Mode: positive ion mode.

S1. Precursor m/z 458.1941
tall	136.0757 [C8H10NO+]
medium	166.0857 [C9H12NO2+],231.1122 [C13H15N2O2+],265.1193,277.1193 [C14H17N2O4+]
short	86.0967 [C5H12N+],102.0550 [C4H8NO2+],119.0492 [C8H7O+],120.0811,137.0792,202.0872,215.1405,266.1218,293.1131 [C14H17N2O5+]
Annotation: Tentatively Tyr-Glu-Phe, NC(Cc1ccc(O)cc1)C(=O)NC(CCC(=O)O)C(=O)NC(Cc1ccccc1)C(=O)O or a related isomer (C23H27N3O7, [M+H]+). Estimated probability 0.63. It comes off at 3.1 min.
Possible structures for C23H27N3O7 [M+H]+ (probability): Tyr-Glu-Phe, NC(Cc1ccc(O)cc1)C(=O)NC(CCC(=O)O)C(=O)NC(Cc1ccccc1)C(=O)O (0.63); Tyr-Phe-Glu, NC(Cc1ccc(O)cc1)C(=O)NC(Cc1ccccc1)C(=O)NC(CCC(=O)O)C(=O)O (0.04); something else (0.33)

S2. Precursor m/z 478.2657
tall	70.0655 [C4H8N+],86.0960 [C5H12N+],143.1174 [C7H15N2O+],175.1192 [C6H15N4O2+],270.1099 [C14H17NNaO3+],272.1241,393.2128 [C19H29N4O5+ loss of C2H8NNaO]
medium	127.0865 [C6H11N2O+],155.0825,287.1352,341.1838 [C18H26N2NaO3+],369.1773,393.7132,417.2466 [C20H34N4NaO4+ loss of CH3NO2]
Annotation: Best ion formula, uncertain: C21H37N5NaO6+. This ion alone may not settle the call. Estimated probability 0.70. It comes off at 3.1 min.

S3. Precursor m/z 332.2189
tall	86.0962 [C5H12N+],173.1287 [C8H17N2O2+]
medium	129.1026
short	70.0659 [C4H8N+],87.0547 [C3H7N2O+],120.0830,128.1057,132.1030,143.1162,147.1178,149.0600,174.1316,175.1192,198.0861
Annotation: Tentatively Ser-Ile-Leu, CCC(C)C(NC(=O)C(N)CO)C(=O)NC(CC(C)C)C(=O)O or a related isomer (C15H29N3O5, [M+H]+). Likely class: Carboxylic acids and derivatives. Estimated probability 0.51. It comes off at 3.1 min.
Possible structures for C15H29N3O5 [M+H]+ (probability): Ser-Ile-Ile, CCC(C)C(NC(=O)C(NC(=O)C(N)CO)C(C)CC)C(=O)O (0.16); Ser-Ile-Leu, CCC(C)C(NC(=O)C(N)CO)C(=O)NC(CC(C)C)C(=O)O (0.10); Ser-Leu-Leu, CC(C)CC(NC(=O)C(CC(C)C)NC(=O)C(N)CO)C(=O)O (0.04); Ser-Leu-Ile, CCC(C)C(NC(=O)C(CC(C)C)NC(=O)C(N)CO)C(=O)O (0.04); something else (0.66)

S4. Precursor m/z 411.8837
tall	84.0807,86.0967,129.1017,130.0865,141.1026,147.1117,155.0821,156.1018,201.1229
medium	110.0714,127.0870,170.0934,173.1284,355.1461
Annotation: Low-mass fragments fit 173.1284 C8H17N2O2+, 156.1018 C8H14NO2+, 141.1026 C7H13N2O+, 130.0865 C6H12NO2+, 127.0870 C6H11N2O+, 86.0967 C5H12N+, 84.0807 C5H10N+. Often a marker: 86.0967 (leucine or isoleucine immonium), 84.0807 (lysine or pipecolate immonium); isomers are possible. No confident formula. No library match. It comes off at 3.1 min.

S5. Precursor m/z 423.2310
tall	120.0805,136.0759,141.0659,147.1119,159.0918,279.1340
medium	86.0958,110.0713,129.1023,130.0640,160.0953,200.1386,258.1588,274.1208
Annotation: Low-mass fragments fit 159.0918 C10H11N2+, 147.1119 C6H15N2O2+, 141.0659 C6H9N2O2+, 136.0759 C8H10NO+, 110.0713 C5H8N3+, 86.0958 C5H12N+. Often a marker: 159.0918 (tryptophan immonium), 136.0759 (tyrosine immonium), 110.0713 (histidine immonium); isomers are possible. No confident formula. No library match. It comes off at 3.1 min.

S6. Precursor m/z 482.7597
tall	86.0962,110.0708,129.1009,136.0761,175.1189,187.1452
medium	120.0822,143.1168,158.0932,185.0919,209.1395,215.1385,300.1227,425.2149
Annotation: Low-mass fragments fit 136.0761 C8H10NO+, 110.0708 C5H8N3+, 86.0962 C5H12N+. Often a marker: 136.0761 (tyrosine immonium), 110.0708 (histidine immonium), 86.0962 (leucine or isoleucine immonium); isomers are possible. No confident formula. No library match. It comes off at 3.1 min.

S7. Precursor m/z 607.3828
tall	169.1334 [C9H17N2O+],197.1290 [C10H17N2O2+],213.1238 [C10H17N2O3+],296.1978
medium	214.1270,297.1994,367.2733 [C24H35N2O+],395.2659 [C20H35N4O4+]
short	159.1123 [C7H15N2O2+],187.1075 [C8H15N2O3+],198.1308,357.1777,396.2688,607.3787 [C30H51N6O7+ (precursor)]
Annotation: Tentatively CC(C)C(NC(=O)C1CCCN1)C(=O)NC(C(=O)NC(C(=O)N1CCCC1C(=O)N1CCCC1C(=O)O)C(C)C)C(C)C or a related isomer (C30H50N6O7, [M+H]+). Likely class: Polypeptides. Estimated probability 0.63. It comes off at 3.1 min.
Possible structures for C30H50N6O7 [M+H]+ (probability): CC(C)C(NC(=O)C1CCCN1)C(=O)NC(C(=O)NC(C(=O)N1CCCC1C(=O)N1CCCC1C(=O)O)C(C)C)C(C)C (0.63); CC(C)C(N)C(=O)N1CCCC1C(=O)NC(C(=O)NC(C(=O)N1CCCC1C(=O)N1CCCC1C(=O)O)C(C)C)C(C)C (in silico) (0.04); something else (0.33)

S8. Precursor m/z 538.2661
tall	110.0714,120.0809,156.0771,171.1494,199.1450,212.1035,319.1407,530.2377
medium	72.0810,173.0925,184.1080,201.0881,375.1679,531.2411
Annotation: Low-mass fragments fit 171.1494 C9H19N2O+, 72.0810 C4H10N+. No confident formula. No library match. It comes off at 3.1 min.

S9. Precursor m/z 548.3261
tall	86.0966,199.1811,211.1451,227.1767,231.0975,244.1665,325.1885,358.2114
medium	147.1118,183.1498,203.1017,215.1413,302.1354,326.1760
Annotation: Best ion formula, uncertain: C27H50NO8S+. This spectrum alone may not be enough to confirm it. Much of the strong signal is not assigned to this ion. It comes off at 3.2 min.

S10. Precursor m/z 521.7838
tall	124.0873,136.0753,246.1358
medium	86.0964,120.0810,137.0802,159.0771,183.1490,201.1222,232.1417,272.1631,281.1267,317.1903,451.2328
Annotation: Low-mass fragments fit 86.0964 C5H12N+. Often a marker: 86.0964 (leucine or isoleucine immonium); isomers are possible. No confident formula. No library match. It comes off at 3.2 min.

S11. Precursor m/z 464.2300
tall	110.0716 [C5H8N3+],136.0755 [C8H10NO+],235.1447 [C13H19N2O2+]
medium	86.0972 [C5H12N+],120.0816,129.1010,147.1137,199.1092 [C12H13N3+•],201.1236 [C9H17N2O3+],225.1000,227.1024 [C10H15N2O4+],258.1452 [C11H20N3O4+],340.1251,373.2090 [C19H27N5O3+•]
Annotation: Best ion formula, uncertain: C25H30N5O4+. Estimated probability 0.54. It comes off at 3.2 min.

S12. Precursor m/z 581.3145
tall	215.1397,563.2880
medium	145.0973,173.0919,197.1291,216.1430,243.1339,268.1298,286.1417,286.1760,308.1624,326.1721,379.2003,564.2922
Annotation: Low-mass fragments fit 173.0919 C7H13N2O3+, 145.0973 C6H13N2O2+. No confident formula. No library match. It comes off at 3.2 min.

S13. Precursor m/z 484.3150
tall	86.0960 [C5H12N+],120.0814,141.1024 [C7H13N2O+],169.0983,211.1447 [C11H19N2O2+],282.1830 [C16H26O4+•],371.2288 [C17H31N4O5+]
medium	70.0653 [C4H8N+],110.0714 [C5H8N3+],136.0737,157.1344,183.1514,203.1404,367.2744 [C22H33N5+•]
Annotation: C23H42N5O6+; most likely C23H41N5O6 as [M+H]+. No structure assigned. Likely class: Polypeptides. Estimated probability 0.96. It comes off at 3.2 min.

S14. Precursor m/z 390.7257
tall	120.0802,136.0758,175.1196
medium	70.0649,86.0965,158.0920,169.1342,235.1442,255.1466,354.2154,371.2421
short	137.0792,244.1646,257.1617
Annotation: Low-mass fragments fit 158.0920 C6H12N3O2+, 136.0758 C8H10NO+, 86.0965 C5H12N+, 70.0649 C4H8N+. Often a marker: 136.0758 (tyrosine immonium), 86.0965 (leucine or isoleucine immonium); isomers are possible. No confident formula. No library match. It comes off at 3.2 min.

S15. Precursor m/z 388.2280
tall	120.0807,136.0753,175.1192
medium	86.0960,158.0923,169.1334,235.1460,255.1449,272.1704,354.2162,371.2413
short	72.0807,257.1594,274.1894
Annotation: Low-mass fragments fit 169.1334 C9H17N2O+, 158.0923 C6H12N3O2+, 86.0960 C5H12N+, 72.0807 C4H10N+. Often a marker: 86.0960 (leucine or isoleucine immonium); isomers are possible. No confident formula. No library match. It comes off at 3.2 min.

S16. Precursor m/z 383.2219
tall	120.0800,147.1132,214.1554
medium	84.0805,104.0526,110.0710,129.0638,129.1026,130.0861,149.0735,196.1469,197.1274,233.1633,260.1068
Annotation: Low-mass fragments fit 130.0861 C6H12NO2+, 110.0710 C5H8N3+, 84.0805 C5H10N+. Often a marker: 110.0710 (histidine immonium), 84.0805 (lysine or pipecolate immonium); isomers are possible. No confident formula. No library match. It comes off at 3.2 min.

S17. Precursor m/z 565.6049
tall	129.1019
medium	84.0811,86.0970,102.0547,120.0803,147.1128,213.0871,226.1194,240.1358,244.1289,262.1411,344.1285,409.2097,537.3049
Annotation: Low-mass fragments fit 147.1128 C6H15N2O2+, 102.0547 C4H8NO2+, 86.0970 C5H12N+, 84.0811 C5H10N+. Often a marker: 84.0811 (lysine or pipecolate immonium); isomers are possible. Ranked ion formulas (unconfirmed): C37H77N2O+ 0.08. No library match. It comes off at 3.2 min.

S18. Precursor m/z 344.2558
tall	86.0965 [C5H12N+],199.1815
medium	185.1652 [C10H21N2O+],231.1713
short	72.0807,87.0997,118.0863 [C5H12NO2+],120.0810,129.1006,132.1032,200.1858,227.1754,239.1275,245.1859 [C12H25N2O3+ loss of C5H9NO]
Annotation: Tentatively Leu-Ile-Val, CCC(C)C(NC(=O)C(N)CC(C)C)C(=O)NC(C(=O)O)C(C)C or a related isomer (C17H33N3O4, [M+H]+). Estimated probability 0.51. It comes off at 3.3 min.

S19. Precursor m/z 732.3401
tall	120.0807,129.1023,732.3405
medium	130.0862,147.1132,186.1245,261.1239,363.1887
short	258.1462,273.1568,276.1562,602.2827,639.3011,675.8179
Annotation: Low-mass fragments fit 130.0862 C6H12NO2+. No confident formula. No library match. It comes off at 3.3 min.

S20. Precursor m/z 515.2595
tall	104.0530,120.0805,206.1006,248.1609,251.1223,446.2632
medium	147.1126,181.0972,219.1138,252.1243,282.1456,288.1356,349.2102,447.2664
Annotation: Low-mass fragments fit 147.1126 C6H15N2O2+. No confident formula. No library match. It comes off at 3.3 min.

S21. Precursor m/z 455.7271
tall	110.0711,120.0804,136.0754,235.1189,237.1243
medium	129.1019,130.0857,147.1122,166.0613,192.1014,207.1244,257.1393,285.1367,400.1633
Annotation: Low-mass fragments fit 147.1122 C6H15N2O2+, 136.0754 C8H10NO+, 110.0711 C5H8N3+. Often a marker: 136.0754 (tyrosine immonium), 110.0711 (histidine immonium); isomers are possible. No confident formula. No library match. It comes off at 3.3 min.

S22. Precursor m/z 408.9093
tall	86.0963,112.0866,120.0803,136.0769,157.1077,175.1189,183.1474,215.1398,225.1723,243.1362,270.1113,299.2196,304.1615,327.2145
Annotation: Low-mass fragments fit 157.1077 C6H13N4O+, 112.0866 C5H10N3+, 86.0963 C5H12N+. Often a marker: 86.0963 (leucine or isoleucine immonium); isomers are possible. No confident formula. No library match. It comes off at 3.3 min.

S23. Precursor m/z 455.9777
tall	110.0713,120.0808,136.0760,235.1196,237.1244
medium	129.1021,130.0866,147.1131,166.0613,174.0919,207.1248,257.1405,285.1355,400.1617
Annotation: Low-mass fragments fit 147.1131 C6H15N2O2+, 136.0760 C8H10NO+, 130.0866 C6H12NO2+, 110.0713 C5H8N3+. Often a marker: 136.0760 (tyrosine immonium), 110.0713 (histidine immonium); isomers are possible. No confident formula. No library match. It comes off at 3.3 min.

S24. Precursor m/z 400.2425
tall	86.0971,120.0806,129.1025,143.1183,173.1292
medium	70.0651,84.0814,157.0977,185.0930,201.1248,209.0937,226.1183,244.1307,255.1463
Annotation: Low-mass fragments fit 143.1183 C7H15N2O+, 84.0814 C5H10N+, 70.0651 C4H8N+. Often a marker: 84.0814 (lysine or pipecolate immonium); isomers are possible. No confident formula. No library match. It comes off at 3.4 min.

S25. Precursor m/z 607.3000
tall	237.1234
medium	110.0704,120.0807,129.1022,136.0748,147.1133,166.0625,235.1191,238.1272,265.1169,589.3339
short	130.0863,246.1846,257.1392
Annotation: Low-mass fragments fit 130.0863 C6H12NO2+, 110.0704 C5H8N3+. Often a marker: 110.0704 (histidine immonium); isomers are possible. No confident formula. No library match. It comes off at 3.4 min.

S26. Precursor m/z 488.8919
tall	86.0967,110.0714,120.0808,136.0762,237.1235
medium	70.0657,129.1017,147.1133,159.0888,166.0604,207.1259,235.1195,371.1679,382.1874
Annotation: Low-mass fragments fit 136.0762 C8H10NO+, 86.0967 C5H12N+, 70.0657 C4H8N+. Often a marker: 136.0762 (tyrosine immonium), 86.0967 (leucine or isoleucine immonium); isomers are possible. No confident formula. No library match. It comes off at 3.4 min.

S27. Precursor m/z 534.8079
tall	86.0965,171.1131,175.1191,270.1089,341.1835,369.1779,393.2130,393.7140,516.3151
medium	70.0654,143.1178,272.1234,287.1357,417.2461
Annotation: Low-mass fragments fit 143.1178 C7H15N2O+, 86.0965 C5H12N+, 70.0654 C4H8N+. Often a marker: 86.0965 (leucine or isoleucine immonium), 70.0654 (proline immonium); isomers are possible. No confident formula. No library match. It comes off at 3.4 min.

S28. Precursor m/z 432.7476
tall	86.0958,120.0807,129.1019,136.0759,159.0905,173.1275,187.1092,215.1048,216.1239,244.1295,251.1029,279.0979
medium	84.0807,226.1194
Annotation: Low-mass fragments fit 136.0759 C8H10NO+, 86.0958 C5H12N+, 84.0807 C5H10N+. Often a marker: 136.0759 (tyrosine immonium), 86.0958 (leucine or isoleucine immonium), 84.0807 (lysine or pipecolate immonium); isomers are possible. No confident formula. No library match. It comes off at 3.5 min.

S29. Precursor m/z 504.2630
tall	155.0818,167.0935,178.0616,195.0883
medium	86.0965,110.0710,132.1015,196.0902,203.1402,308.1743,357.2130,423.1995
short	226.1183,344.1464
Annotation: Low-mass fragments fit 110.0710 C5H8N3+, 86.0965 C5H12N+. Often a marker: 110.0710 (histidine immonium), 86.0965 (leucine or isoleucine immonium); isomers are possible. No confident formula. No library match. It comes off at 3.5 min.

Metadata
Source: Mus musculus
Instrument: impact
Method: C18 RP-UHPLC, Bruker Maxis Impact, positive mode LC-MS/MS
